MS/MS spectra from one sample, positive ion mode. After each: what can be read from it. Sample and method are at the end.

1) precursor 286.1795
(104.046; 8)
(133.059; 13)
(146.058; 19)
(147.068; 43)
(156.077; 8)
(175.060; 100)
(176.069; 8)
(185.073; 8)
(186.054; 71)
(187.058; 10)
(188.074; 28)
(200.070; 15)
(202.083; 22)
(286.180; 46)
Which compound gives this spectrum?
C18H24NO2+; most likely C18H23NO2 as [M+H]+. No structure assigned. Much of the strong signal is not assigned to this ion. Retention time: 9.6 min.

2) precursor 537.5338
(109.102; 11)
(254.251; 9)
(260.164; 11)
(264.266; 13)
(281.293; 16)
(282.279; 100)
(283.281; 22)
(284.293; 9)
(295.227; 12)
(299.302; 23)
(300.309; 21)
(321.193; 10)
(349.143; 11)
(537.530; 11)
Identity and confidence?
Best ion formula, uncertain: C34H69N2O2+. A better scan would help confirm this. (p = 0.69). Retention time: 9.8 min.
Fragment ions: 109.102 C8H13+ | 281.293 C18H37N2+ | 282.279 C18H36NO+ | 284.293 C18H38NO+ | 537.530 C34H69N2O2+ precursor
Structure candidates for C34H68N2O2 [M+H]+, most likely first: 0.24 N-[2-(hexadecanoylamino)ethyl]hexadecanamide, CCCCCCCCCCCCCCCC(=O)NCCNC(=O)CCCCCCCCCCCCCCC | 0.03 2-hexyl-N-[2-(2-hexyldecanoylamino)ethyl]decanamide, CCCCCCCCC(CCCCCC)C(=O)NCCNC(=O)C(CCCCCC)CCCCCCCC | 0.73 not listed

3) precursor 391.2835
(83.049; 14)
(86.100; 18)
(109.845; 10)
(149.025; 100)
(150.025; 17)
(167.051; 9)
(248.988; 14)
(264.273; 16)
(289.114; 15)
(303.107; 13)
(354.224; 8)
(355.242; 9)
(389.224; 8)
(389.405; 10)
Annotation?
[M+H]+ of C24H38O4; a weak lead is Dioctyl Phthalate, CCCCCCCCOC(=O)c1ccccc1C(=O)OCCCCCCCC or something close to it. Likely class: Benzene and substituted derivatives. (p = 0.61). Retention time: 9.9 min.
Fragment ions: 83.049 C5H7O+ | 149.025 C8H5O3+

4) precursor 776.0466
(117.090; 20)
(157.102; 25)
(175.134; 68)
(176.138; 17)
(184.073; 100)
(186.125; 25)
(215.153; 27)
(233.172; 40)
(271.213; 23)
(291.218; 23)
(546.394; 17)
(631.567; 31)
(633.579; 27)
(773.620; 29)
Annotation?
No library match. Formula: undetermined. Small ions: 157.102 C12H13+. Retention time: 9.9 min.

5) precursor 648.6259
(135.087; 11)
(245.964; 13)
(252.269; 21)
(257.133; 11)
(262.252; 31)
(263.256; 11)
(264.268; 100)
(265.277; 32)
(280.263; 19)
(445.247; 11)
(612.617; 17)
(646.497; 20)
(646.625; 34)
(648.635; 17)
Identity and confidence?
C42H82NO3+; most likely C42H81NO3 as [M+H]+. No structure assigned. (p = 0.77). Retention time: 10.0 min.
Fragment ions: 252.269 C17H34N+ | 262.252 C18H32N+ | 264.268 C18H34N+ | 280.263 C18H34NO+ | 648.635 C42H82NO3+ precursor

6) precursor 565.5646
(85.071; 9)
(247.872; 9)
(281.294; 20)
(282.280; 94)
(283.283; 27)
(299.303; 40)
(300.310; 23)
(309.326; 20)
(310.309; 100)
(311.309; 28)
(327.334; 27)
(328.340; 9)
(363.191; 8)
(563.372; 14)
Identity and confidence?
[M+H]+ of C36H72N2O2; a weak lead is N-[2-(hexadecanoylamino)ethyl]octadecanamide, CCCCCCCCCCCCCCCCCC(=O)NCCNC(=O)CCCCCCCCCCCCCCC or something close to it. A better scan would help confirm this. (p = 0.69). Retention time: 10.1 min.
Fragment ions: 281.294 C18H37N2+ | 282.280 C18H36NO+ | 299.303 C18H39N2O+ | 309.326 C20H41N2+ | 310.309 C20H40NO+ | 327.334 C20H43N2O+
Structure candidates for C36H72N2O2 [M+H]+, most likely first: 0.69 N-[2-(hexadecanoylamino)ethyl]octadecanamide, CCCCCCCCCCCCCCCCCC(=O)NCCNC(=O)CCCCCCCCCCCCCCC | 0.31 not listed

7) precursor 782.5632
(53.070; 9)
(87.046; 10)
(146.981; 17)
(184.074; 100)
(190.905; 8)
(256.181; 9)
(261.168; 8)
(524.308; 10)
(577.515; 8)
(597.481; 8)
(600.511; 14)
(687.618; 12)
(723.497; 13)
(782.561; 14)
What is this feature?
Probably PC 36:4, C44H80NO8P, as [M+H]+. A better scan would help confirm this. (p = 0.70). Retention time: 10.2 min.
Fragment ions: 261.168 C13H25O5+ | 597.481 C32H70O7P+ | 723.497 C41H72O8P+ loss of C3H9N | 782.561 C44H81NO8P+ precursor

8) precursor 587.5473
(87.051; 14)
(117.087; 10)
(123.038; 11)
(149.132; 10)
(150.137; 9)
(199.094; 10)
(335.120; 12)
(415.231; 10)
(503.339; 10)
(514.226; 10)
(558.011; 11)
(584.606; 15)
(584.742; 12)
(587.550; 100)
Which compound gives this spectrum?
Ion formula C36H72N2NaO2+; adduct and structure open. This ion alone may not settle the call. Retention time: 10.2 min.

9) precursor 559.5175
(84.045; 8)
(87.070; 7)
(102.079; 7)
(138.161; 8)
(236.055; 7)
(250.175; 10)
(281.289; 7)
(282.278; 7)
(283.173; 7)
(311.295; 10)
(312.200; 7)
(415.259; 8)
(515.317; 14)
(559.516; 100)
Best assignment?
Ion formula C34H68N2NaO2+; adduct and structure open. This ion alone may not settle the call. Retention time: 10.5 min.

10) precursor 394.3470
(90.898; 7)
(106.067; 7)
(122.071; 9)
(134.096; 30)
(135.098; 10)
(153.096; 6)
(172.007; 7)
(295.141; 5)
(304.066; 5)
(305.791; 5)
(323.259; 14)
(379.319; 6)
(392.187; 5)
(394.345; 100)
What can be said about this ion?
Best ion formula, uncertain: C28H44N+. Retention time: 10.5 min.

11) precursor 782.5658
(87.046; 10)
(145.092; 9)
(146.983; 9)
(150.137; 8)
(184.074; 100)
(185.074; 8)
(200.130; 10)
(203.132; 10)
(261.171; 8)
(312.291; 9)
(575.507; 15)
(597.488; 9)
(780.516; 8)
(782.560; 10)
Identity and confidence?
Probably PC 36:4, C44H80NO8P, as [M+H]+. (p = 0.77). Retention time: 10.7 min.
Fragment ions: 261.171 C13H25O5+ | 312.291 C19H38NO2+ | 575.507 C37H67O4+

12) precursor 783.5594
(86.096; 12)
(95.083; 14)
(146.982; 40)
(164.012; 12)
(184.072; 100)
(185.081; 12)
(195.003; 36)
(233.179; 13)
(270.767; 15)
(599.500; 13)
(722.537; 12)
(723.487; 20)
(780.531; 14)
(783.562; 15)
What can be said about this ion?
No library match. Formula: undetermined. Small ions: 86.096 C5H12N+. Retention time: 10.9 min.

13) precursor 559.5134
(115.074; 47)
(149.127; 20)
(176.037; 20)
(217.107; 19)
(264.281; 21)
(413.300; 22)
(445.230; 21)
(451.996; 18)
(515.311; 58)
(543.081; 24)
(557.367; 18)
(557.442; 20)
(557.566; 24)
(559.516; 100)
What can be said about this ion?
Best ion formula, uncertain: C34H68N2NaO2+. This ion alone may not settle the call. Retention time: 11.0 min.

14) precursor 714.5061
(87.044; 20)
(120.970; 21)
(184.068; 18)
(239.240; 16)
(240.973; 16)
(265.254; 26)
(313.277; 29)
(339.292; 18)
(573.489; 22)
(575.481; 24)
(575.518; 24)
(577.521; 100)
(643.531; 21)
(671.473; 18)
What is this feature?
Best ion formula, uncertain: C39H73NO8P+. Likely class: Glycerophospholipids. (p = 0.57). Retention time: 11.0 min.
Fragment ions: 87.044 C4H7O2+ | 265.254 C18H33O+ | 573.489 C37H65O4+ | 575.481 C33H68O5P+ | 577.521 C37H69O4+

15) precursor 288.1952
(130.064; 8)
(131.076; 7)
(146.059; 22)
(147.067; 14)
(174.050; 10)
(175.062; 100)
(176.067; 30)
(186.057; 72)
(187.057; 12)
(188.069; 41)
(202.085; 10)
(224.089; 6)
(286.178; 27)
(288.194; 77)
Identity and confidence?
Ion formula C18H26NO2+; adduct and structure open. A better scan would help confirm this. Retention time: 11.1 min.

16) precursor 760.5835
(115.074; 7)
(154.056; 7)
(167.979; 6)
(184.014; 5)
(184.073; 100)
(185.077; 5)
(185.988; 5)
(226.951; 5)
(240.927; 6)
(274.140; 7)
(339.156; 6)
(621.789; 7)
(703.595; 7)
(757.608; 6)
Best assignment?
Probably PC 34:1, C42H82NO8P, as [M+H]+. (p = 0.74). Retention time: 11.2 min.
Fragment ions: 115.074 C6H11O2+ | 184.014 C7H7NO3P+ | 274.140 C9H25NO6P+ | 339.156 C14H28O7P+

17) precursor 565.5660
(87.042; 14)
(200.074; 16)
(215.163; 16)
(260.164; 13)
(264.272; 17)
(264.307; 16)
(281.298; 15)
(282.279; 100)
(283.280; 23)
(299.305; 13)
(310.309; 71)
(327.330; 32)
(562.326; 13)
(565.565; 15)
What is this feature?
Best ion formula, uncertain: C36H73N2O2+. Retention time: 11.3 min.

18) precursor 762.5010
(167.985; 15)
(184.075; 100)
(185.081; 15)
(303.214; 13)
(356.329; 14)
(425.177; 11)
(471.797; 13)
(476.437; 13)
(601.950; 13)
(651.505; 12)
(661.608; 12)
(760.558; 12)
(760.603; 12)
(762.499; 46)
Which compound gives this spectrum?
Best ion formula, uncertain: C43H73NO8P+. Retention time: 11.6 min.
Fragment ions: 185.081 C9H13O4+ | 303.214 C16H31O5+ | 356.329 C25H42N+ | 762.499 C43H73NO8P+ precursor

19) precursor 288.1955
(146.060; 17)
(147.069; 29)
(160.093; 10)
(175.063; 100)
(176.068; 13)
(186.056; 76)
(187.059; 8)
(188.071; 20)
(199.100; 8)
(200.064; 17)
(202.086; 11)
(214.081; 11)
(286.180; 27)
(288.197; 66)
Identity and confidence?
Ion formula C18H26NO2+; adduct and structure open. A better scan would help confirm this. (p = 0.96). Retention time: 11.8 min.
Fragment ions: 146.060 C9H8NO+ | 188.071 C11H10NO2+ | 202.086 C12H12NO2+ loss of C6H14 | 288.197 C18H26NO2+ precursor

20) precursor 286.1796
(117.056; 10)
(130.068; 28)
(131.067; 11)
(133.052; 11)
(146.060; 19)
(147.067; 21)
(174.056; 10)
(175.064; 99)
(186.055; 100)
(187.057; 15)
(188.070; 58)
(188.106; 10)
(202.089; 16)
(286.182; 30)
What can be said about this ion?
C18H24NO2+; most likely C18H23NO2 as [M+H]+. No structure assigned. Likely class: Quinolines and derivatives. (p = 0.84). Retention time: 12.2 min.
Fragment ions: 146.060 C9H8NO+ | 174.056 C10H8NO2+ | 186.055 C11H8NO2+ | 188.070 C11H10NO2+ loss of C7H14 | 188.106 C12H14NO+ loss of C6H10O | 286.182 C18H24NO2+ precursor
Structure candidates for C18H23NO2 [M+H]+, most likely first: 0.15 1-hydroxy-2-(non-1-en-1-yl)quinolin-4-one, CCCCCCCC=Cc1cc(=O)c2ccccc2n1O | 0.85 not listed

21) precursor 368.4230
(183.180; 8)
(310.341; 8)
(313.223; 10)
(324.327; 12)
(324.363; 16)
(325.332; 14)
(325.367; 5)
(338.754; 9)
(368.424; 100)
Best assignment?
Best ion formula, uncertain: C25H54N+. A better scan would help confirm this. Retention time: 12.7 min.

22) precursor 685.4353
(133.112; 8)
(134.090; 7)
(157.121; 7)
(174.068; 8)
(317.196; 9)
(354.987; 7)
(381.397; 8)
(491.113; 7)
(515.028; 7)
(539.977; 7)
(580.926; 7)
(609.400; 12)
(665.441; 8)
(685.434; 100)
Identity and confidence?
Ion formula C42H63NaO4P+; adduct and structure open. This ion alone may not settle the call. Retention time: 12.9 min.

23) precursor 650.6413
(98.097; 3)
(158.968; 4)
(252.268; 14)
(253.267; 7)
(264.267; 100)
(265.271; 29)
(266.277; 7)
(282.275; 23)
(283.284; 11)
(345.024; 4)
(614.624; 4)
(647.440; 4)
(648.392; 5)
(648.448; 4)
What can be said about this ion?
C42H84NO3+; most likely C42H83NO3 as [M+H]+. No structure assigned. Likely class: Sphingolipids. (p = 0.81). Retention time: 13.1 min.
Fragment ions: 252.268 C17H34N+ | 264.267 C18H34N+ | 614.624 C42H80NO+ loss of 2 H2O

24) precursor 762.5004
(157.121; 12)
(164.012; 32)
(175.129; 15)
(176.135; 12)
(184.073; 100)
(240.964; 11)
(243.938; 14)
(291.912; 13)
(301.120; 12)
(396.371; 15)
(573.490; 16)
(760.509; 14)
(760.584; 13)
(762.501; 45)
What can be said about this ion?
Best ion formula, uncertain: C41H74NNaO8P+. This ion alone may not settle the call. (p = 0.68). Retention time: 13.1 min.
Fragment ions: 157.121 C9H17O2+ | 762.501 C41H74NNaO8P+ precursor

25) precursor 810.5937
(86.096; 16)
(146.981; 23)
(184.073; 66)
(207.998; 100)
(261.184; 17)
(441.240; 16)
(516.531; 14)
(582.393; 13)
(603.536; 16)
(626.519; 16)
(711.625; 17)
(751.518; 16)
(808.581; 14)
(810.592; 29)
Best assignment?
Best ion formula, uncertain: C46H85NO8P+. A better scan would help confirm this. Retention time: 13.2 min.

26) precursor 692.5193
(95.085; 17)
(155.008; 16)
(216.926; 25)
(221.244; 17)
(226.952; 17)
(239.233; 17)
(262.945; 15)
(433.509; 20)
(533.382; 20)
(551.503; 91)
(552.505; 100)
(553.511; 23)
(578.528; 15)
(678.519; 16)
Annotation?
Best ion formula, uncertain: C37H75NO8P+. Retention time: 13.2 min.

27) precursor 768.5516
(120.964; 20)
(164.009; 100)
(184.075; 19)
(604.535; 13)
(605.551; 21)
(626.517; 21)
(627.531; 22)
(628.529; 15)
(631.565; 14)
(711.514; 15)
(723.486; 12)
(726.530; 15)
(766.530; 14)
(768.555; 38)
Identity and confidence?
Best ion formula, uncertain: C41H80NNaO8P+. Likely class: Glycerophospholipids. (p = 0.74). Retention time: 13.2 min.
Fragment ions: 164.009 C2H8NNaO4P+ | 627.531 C39H72NaO4+ | 631.565 C39H76NaO4+ | 768.555 C41H80NNaO8P+ precursor

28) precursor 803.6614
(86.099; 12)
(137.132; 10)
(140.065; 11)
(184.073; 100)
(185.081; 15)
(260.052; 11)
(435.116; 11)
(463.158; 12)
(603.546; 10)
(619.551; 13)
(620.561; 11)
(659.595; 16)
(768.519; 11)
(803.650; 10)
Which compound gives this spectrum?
Best ion formula, uncertain: C45H92N2O7P+. Retention time: 13.3 min.
Fragment ions: 137.132 C10H17+ | 185.081 C9H13O4+ | 603.546 C36H76O4P+ | 620.561 C39H74NO4+

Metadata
MS platform: maXis
Study design: Cystic fibrosis bacterial and fungal isolates were grown in artificial sputum medium in plate format and profiled by LC-MS/MS. The design is a collection of isolates with blanks and mixed-culture controls, not a designed comparison.
This injection: run type: blank
Project: CF Strains ASM Media
